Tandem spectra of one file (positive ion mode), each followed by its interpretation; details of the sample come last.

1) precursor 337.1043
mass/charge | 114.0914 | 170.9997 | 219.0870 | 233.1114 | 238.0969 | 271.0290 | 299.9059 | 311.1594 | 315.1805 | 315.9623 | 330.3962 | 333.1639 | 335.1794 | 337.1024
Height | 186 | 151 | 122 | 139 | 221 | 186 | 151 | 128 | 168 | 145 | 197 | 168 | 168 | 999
Tentative composition C18H18NaO5+. This ion alone may not settle the call. Retention time: 228 s.

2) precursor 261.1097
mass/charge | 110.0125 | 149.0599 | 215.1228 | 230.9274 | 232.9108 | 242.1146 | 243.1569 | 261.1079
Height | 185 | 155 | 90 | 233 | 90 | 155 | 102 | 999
Tentative composition C13H18NaO4+. This ion alone may not settle the call. Retention time: 248 s.

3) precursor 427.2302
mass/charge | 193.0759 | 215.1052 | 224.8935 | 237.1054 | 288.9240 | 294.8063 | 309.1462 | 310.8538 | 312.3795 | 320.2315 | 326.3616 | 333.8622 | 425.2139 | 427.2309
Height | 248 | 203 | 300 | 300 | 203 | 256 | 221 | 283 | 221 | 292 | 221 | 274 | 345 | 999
Ion formula C20H36NaO8+; adduct and structure open. This ion alone may not settle the call. Some main peaks are unassigned, so the spectrum may be mixed. Retention time: 252 s.

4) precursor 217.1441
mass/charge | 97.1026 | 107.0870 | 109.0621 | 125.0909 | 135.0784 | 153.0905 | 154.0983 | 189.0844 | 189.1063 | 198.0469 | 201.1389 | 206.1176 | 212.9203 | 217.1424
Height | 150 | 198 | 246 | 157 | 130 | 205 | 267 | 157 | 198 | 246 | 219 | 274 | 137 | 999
Ion formula C11H21O4+; adduct and structure open. This scan alone may not settle the call. Retention time: 256 s.

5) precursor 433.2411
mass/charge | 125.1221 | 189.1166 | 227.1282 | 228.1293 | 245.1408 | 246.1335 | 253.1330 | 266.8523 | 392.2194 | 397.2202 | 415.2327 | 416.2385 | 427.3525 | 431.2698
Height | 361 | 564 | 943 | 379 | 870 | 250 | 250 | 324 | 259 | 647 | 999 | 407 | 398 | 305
Tentative composition C21H37O9+. Retention time: 260 s.

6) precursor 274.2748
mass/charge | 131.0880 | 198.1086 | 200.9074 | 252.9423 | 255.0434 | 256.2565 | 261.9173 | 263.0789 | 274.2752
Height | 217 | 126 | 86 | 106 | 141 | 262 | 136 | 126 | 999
Tentative composition C16H36NO2+. This scan alone may not settle the call. Retention time: 280 s.

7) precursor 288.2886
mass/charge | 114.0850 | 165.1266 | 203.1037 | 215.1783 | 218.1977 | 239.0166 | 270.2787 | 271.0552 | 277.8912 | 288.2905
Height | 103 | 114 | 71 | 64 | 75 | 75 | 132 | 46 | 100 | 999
Tentative composition C17H38NO2+. This scan alone may not settle the call. Retention time: 292 s.

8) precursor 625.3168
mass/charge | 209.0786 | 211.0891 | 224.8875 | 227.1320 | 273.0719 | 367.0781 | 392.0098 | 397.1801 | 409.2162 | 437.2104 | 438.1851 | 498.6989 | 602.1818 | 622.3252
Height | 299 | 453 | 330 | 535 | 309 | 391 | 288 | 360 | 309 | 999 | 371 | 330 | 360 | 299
Ion formula C30H50NaO12+; adduct and structure open. This ion alone may not settle the call. Retention time: 313 s.

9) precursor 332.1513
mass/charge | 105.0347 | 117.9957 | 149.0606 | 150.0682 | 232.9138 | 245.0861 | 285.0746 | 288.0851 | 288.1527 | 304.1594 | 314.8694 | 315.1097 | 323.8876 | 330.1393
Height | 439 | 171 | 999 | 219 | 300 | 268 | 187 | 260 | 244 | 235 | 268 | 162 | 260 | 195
Ion formula C18H22NO5+; adduct and structure open. This scan alone may not settle the call. Retention time: 326 s.
Annotated peaks: 288.0851: C15H14NO5+; 149.0606: C9H9O2+; 105.0347: C7H5O+

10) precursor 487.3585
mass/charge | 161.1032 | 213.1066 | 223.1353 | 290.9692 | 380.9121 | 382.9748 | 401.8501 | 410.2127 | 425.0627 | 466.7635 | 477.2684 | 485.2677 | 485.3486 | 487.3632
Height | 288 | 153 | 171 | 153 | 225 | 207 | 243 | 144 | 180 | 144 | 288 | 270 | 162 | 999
Tentative composition C25H52NaO7+. This ion alone may not settle the call. Some main peaks are unassigned, so the spectrum may be mixed. Retention time: 402 s.

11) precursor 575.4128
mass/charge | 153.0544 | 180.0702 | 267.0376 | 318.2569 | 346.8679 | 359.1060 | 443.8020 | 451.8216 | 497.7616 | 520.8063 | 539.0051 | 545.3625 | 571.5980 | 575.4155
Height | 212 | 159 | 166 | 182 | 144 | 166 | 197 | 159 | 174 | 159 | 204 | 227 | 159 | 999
Ion formula C29H60NaO9+; adduct and structure open. This ion alone may not settle the call. Some main peaks are unassigned, so the spectrum may be mixed. Retention time: 406 s.

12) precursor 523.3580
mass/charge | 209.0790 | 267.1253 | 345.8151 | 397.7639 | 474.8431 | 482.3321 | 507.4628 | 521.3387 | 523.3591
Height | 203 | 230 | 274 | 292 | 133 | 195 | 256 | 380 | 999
Ion formula C28H52NaO7+; adduct and structure open. This ion alone may not settle the call. Retention time: 466 s.

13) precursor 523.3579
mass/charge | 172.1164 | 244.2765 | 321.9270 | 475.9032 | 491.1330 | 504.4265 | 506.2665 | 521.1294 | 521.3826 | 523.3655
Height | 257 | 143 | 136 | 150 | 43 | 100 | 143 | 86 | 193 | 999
Ion formula C28H52NaO7+; adduct and structure open. This ion alone may not settle the call. Retention time: 468 s.

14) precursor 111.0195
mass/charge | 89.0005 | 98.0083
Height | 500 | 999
Tentative composition C2H8O3P+. This scan alone may not settle the call. Retention time: 485 s.

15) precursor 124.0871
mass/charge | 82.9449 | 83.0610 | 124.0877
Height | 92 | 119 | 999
Ion formula C6H10N3+; adduct and structure open. This scan alone may not settle the call. Retention time: 542 s.
Annotated peaks: 124.0877: C6H10N3+ precursor; 83.0610: C4H7N2+

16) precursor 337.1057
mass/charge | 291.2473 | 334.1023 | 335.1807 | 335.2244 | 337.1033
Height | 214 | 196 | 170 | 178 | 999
Tentative composition C18H18NaO5+. This ion alone may not settle the call. Retention time: 557 s.

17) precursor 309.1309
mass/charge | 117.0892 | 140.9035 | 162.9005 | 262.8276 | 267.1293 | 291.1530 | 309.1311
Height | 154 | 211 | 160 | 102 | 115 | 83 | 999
Tentative composition C14H22NaO6+. This ion alone may not settle the call. Retention time: 560 s.

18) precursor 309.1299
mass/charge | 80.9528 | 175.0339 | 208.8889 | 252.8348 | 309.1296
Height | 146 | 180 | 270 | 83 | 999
Ion formula C14H22NaO6+; adduct and structure open. This ion alone may not settle the call. Retention time: 565 s.

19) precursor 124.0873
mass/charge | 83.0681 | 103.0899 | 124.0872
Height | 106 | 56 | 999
Tentative composition C6H10N3+. This scan alone may not settle the call. Retention time: 575 s.

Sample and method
Mass spectrometer: maXis
Study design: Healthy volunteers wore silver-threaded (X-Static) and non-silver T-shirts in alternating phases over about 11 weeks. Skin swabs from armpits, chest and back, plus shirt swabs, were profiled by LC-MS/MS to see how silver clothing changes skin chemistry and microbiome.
Run type: blank
Method: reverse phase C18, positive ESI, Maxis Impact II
Study: Lululemon clothes study
